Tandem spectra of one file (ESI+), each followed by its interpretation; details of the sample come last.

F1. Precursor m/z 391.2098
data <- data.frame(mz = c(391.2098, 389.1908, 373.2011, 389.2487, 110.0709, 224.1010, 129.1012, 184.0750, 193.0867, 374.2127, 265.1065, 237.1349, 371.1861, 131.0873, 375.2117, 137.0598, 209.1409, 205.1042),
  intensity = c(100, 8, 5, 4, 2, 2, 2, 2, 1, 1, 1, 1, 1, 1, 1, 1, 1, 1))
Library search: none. Formula: undetermined. Fragments with one fitting formula: 137.0598 C8H9O2+, 110.0709 C5H8N3+. Possible markers: 110.0709 (histidine immonium). tR 298 s.

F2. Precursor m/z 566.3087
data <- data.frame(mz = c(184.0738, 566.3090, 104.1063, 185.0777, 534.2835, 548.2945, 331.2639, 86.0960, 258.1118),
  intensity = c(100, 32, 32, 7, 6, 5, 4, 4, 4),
  ion = c("C5H15NO4P+", "precursor", "C5H14NO+", NA, "C25H45NO9P+ (loss of CH4O)", NA, "C22H35O2+", "C5H12N+", "C15H16NO3+"))
Ion formula probably C26H49NO10P+. (p = 0.63). tR 315 s.

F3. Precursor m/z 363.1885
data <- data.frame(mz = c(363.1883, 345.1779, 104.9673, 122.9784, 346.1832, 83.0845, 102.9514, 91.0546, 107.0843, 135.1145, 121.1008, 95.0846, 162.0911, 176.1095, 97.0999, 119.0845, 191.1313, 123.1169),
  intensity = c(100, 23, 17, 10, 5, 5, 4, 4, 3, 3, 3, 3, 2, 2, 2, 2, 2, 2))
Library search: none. Formula: undetermined. Losses from the precursor: H2O to 345.1779. Fragments with one fitting formula: 123.1169 C9H15+, 121.1008 C9H13+, 91.0546 C7H7+. Possible markers: 91.0546 (benzyl or tropylium). tR 317 s.

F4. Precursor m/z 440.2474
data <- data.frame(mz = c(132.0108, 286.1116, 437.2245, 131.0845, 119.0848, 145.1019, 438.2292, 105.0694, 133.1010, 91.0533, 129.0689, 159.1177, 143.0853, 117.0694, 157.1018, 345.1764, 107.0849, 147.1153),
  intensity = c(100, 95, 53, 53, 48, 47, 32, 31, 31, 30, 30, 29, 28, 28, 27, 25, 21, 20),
  ion = c("C4H6NO2S+", "C13H20NO4S+", NA, "C10H11+", "C9H11+", "C11H13+", NA, "C8H9+", "C10H13+", "C7H7+", "C10H9+", NA, "C11H11+", "C9H9+", "C12H13+", "C20H27NO2S+•", "C8H11+", NA))
C23H38NO5S+; most likely C23H37NO5S as [M+H]+. No structure assigned. (p = 0.84). tR 308 s.
Ranked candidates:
LTE4, CCCCCC=CCC=CC=CC=CC(SCC(N)C(=O)O)C(O)CCCC(=O)O as [M+H]+: 0.06
14,15-LTE4 (LMFA03020033), CCCCCC(O)C(C=CC=CC=CCC=CCCCC(=O)O)SCC(N)C(=O)O as [M+H]+: 0.05
eLTB3, CCCCCC=CCC(O)CC=CC=CC(SCC(N)C(=O)O)C(O)CCCC(=O)O as [M+H-H2O]+: 0.03
not listed: 0.86

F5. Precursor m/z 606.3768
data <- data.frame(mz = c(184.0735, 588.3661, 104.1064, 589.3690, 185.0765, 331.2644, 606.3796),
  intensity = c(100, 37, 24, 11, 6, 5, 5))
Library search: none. Ranked ion formulas (unconfirmed): C32H52N3O8+, score 0.53. If right, neutral C32H51N3O8, [M+H]+. If C32H52N3O8+: main product ions: 588.3661 C32H50N3O7+, 104.1064 C5H14NO+. Losses from the precursor: H2O to 588.3661. tR 320 s.

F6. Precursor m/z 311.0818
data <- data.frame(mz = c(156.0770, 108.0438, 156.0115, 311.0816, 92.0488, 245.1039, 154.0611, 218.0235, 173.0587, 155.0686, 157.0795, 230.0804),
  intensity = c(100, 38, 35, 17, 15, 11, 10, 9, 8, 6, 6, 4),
  ion = c("C6H10N3O2+ (piece *Nc1cc(OC)nc(OC)n1)", "C6H6NO+", "C6H6NO2S+ (piece *S(=O)(=O)c1ccc(N)cc1)", "precursor", "C6H6N+ (piece *c1ccc(N)cc1)", "C12H13N4O2+ (loss of H2O2S)", "C6H8N3O2+ (piece *Nc1cc(OC)nc(OC)n1)", "C6H8N3O4S+ (piece *S(=O)(=O)Nc1cc(OC)nc(OC)n1)", NA, NA, NA, NA))
Likely Sulfadimethoxine, COc1cc(NS(=O)(=O)c2ccc(N)cc2)nc(OC)n1 (C12H14N4O4S, [M+H]+). Class: Benzene and substituted derivatives. (p = 0.79). tR 288 s.
Ranked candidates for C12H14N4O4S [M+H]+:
Sulfadimethoxine, COc1cc(NS(=O)(=O)c2ccc(N)cc2)nc(OC)n1: 0.79
sulphamoprine, COc1cc(OC)nc(NS(=O)(=O)c2ccc(N)cc2)n1: 0.09
Sulfadoxine, COc1ncnc(NS(=O)(=O)c2ccc(N)cc2)c1OC: 0.05
not listed: 0.07

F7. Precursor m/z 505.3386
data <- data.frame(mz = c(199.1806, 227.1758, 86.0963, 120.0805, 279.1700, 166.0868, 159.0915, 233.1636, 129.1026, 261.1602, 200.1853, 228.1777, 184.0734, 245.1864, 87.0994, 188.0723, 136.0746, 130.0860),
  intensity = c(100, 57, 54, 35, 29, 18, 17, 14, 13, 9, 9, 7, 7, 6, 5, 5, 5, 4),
  ion = c("C11H23N2O+", "C12H23N2O2+", "C5H12N+", "C8H10N+", "C15H23N2O3+", "C9H12NO2+", "C10H11N2+", "C14H21N2O+", "C6H13N2O+", "C15H21N2O2+", NA, NA, NA, "C12H25N2O3+", NA, NA, "C8H10NO+", "C6H12NO2+"))
Tentatively CC(C)CC(N)C(=O)NC(CC(C)C)C(=O)NC(CC(C)C)C(=O)NC(Cc1ccccc1)C(=O)O or a related isomer (C27H44N4O5, [M+H]+). Class: Polypeptides. (p = 0.52). tR 283 s.
Ranked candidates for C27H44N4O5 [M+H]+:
CC(C)CC(N)C(=O)NC(CC(C)C)C(=O)NC(CC(C)C)C(=O)NC(Cc1ccccc1)C(=O)O: 0.15
CCC(C)C(N)C(=O)NC(C(=O)NC(C(=O)NC(Cc1ccccc1)C(=O)O)C(C)CC)C(C)CC: 0.06
not listed: 0.79

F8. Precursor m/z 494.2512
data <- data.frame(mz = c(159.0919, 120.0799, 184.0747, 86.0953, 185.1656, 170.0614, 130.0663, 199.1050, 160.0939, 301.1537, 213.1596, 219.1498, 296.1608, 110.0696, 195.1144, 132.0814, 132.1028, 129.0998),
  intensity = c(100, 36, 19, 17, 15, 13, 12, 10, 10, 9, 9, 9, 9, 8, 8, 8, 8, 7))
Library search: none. Formula: undetermined. Fragments with one fitting formula: 159.0919 C10H11N2+. Possible markers: 159.0919 (tryptophan immonium). tR 277 s.

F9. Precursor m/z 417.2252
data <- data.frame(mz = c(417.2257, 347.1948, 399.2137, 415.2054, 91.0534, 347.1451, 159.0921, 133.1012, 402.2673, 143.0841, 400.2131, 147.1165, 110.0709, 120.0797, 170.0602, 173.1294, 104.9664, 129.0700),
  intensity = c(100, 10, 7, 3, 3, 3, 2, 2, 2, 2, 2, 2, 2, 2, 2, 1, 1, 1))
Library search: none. Ranked ion formulas (unconfirmed): C19H33N2O8+, score 0.19. Losses from the precursor: H2O to 399.2137. Fragments with one fitting formula: 159.0921 C10H11N2+, 147.1165 C11H15+, 133.1012 C10H13+, 129.0700 C10H9+, 110.0709 C5H8N3+. Possible markers: 159.0921 (tryptophan immonium), 110.0709 (histidine immonium). tR 321 s.

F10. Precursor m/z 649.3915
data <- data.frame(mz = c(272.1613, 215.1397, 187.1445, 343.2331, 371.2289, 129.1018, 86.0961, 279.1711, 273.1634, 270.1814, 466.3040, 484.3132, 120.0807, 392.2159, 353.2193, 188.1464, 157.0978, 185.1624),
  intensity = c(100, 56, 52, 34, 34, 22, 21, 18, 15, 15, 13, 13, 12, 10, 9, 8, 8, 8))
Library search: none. Formula: undetermined. Fragments with one fitting formula: 129.1018 C6H13N2O+, 120.0807 C8H10N+, 86.0961 C5H12N+. Possible markers: 86.0961 (leucine or isoleucine immonium). tR 277 s.

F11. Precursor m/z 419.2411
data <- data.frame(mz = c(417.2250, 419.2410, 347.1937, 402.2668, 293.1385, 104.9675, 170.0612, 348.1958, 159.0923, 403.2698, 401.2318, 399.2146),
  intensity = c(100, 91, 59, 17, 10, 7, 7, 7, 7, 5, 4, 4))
Ion formula probably C22H36NaO6+. This scan alone may not settle the call. tR 319 s.

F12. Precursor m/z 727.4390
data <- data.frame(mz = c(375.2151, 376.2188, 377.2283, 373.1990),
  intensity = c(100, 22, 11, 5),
  ion = c(NA, NA, "C20H34NaO5+", NA))
Ion formula probably C40H64NaO10+. (p = 0.77). tR 318 s.

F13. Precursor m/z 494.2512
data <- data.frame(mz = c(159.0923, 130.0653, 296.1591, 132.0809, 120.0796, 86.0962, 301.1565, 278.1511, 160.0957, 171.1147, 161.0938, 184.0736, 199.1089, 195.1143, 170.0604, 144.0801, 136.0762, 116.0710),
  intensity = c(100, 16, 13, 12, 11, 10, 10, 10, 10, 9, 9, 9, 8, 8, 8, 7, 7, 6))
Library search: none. Formula: undetermined. Fragments with one fitting formula: 144.0801 C10H10N+, 136.0762 C8H10NO+, 132.0809 C9H10N+, 130.0653 C9H8N+, 116.0710 C5H10NO2+, 86.0962 C5H12N+. Possible markers: 130.0653 (indole methylene). tR 282 s.

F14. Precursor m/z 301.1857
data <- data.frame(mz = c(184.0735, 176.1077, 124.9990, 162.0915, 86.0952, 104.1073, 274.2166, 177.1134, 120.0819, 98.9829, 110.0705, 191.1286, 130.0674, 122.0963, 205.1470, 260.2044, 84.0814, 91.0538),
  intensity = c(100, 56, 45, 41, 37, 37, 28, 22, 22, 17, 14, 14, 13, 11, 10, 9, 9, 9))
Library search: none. Formula: undetermined. Fragments with one fitting formula: 122.0963 C8H12N+, 110.0705 C5H8N3+, 104.1073 C5H14NO+, 91.0538 C7H7+. Possible markers: 104.1073 (choline). tR 278 s.

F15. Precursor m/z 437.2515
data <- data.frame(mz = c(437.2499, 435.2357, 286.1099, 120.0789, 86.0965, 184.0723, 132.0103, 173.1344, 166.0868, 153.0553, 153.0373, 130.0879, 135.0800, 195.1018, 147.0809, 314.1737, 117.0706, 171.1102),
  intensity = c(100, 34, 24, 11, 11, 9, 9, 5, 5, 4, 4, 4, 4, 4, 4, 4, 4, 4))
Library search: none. Formula: undetermined. Fragments with one fitting formula: 86.0965 C5H12N+. tR 289 s.

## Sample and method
Organism: Kyphosus hawaiiensis
MS platform: maXis
Study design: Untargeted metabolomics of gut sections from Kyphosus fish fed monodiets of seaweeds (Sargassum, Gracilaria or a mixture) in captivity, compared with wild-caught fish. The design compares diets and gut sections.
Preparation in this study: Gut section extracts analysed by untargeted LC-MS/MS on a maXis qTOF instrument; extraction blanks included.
Treatment: wild diet
Setting: wild-caught
Material: gut (foregut or midgut)
Study: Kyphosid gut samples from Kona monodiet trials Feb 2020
